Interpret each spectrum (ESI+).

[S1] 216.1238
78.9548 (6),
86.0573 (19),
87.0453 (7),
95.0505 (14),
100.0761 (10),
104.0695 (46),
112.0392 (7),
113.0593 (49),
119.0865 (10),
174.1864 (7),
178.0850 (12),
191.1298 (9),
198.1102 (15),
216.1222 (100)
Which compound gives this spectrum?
Composition C10H18NO4+; not identified further. This scan alone may not settle the call. Eluted at 2.1 min.

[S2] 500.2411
133.0922 (11),
161.1338 (10),
213.1395 (14),
229.0948 (18),
265.1346 (10),
281.1277 (12) C17H17N2O2+,
317.1528 (21) C22H21O2+ loss of C4H13N3O5,
345.1434 (100) C18H21N2O5+ loss of C8H13NO2,
346.1455 (13),
363.1578 (41) C23H23O4+ loss of C3H11N3O3,
364.1632 (11),
458.0773 (10),
458.3237 (12),
500.2394 (15) C26H34N3O7+ precursor
What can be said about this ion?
Best ion formula, uncertain: C26H34N3O7+. This scan alone may not settle the call. (p = 0.70). Eluted at 4.0 min.

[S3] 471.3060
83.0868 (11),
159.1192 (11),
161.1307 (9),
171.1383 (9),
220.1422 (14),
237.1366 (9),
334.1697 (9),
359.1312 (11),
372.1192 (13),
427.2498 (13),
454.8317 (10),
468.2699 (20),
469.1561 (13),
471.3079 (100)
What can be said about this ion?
Best ion formula, uncertain: C27H44NaO5+. This ion alone may not settle the call. Eluted at 4.1 min.

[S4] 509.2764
120.0825 (22),
136.0747 (100) C8H10NO+,
171.1509 (26),
219.1479 (35) C13H19N2O+,
220.1463 (20),
247.1418 (33),
248.1499 (26) C14H20N2O2+•,
283.1414 (64) C14H21NO5+•,
311.1341 (22) C13H19N4O5+ loss of C15H18,
346.2148 (54) C24H28NO+ loss of C4H9N3O4,
362.2066 (30) C19H28N3O4+ loss of C9H9NO,
410.2155 (42),
459.2063 (23),
482.2925 (27)
What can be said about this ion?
Best ion formula, uncertain: C28H37N4O5+. (p = 0.55). Eluted at 4.7 min.

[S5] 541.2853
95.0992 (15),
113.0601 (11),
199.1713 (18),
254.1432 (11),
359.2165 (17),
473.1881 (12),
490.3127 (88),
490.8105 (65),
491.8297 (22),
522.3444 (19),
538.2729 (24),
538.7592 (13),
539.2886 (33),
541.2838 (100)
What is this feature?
No confident match or formula. Eluted at 5.7 min.

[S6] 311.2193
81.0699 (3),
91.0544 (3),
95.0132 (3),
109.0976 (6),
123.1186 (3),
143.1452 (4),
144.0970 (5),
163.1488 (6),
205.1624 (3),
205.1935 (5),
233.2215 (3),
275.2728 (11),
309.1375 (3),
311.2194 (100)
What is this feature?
Fragments with one fitting formula: 91.0544 C7H7+, 81.0699 C6H9+. Eluted at 6.3 min.

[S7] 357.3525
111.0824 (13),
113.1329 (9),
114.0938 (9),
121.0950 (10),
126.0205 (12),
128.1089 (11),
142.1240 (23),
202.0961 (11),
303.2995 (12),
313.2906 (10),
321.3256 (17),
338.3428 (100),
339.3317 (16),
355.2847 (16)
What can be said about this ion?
Unknown. Eluted at 7.1 min.

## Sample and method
Sample origin: Homo sapiens
Mass spectrometer: maXis impact HD
Preparation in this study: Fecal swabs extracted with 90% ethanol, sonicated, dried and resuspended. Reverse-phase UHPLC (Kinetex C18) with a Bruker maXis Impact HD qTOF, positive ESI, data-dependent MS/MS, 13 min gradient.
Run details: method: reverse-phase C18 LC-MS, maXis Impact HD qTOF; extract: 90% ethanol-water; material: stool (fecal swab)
Dataset: American Gut Phase 1 - Metabolomics
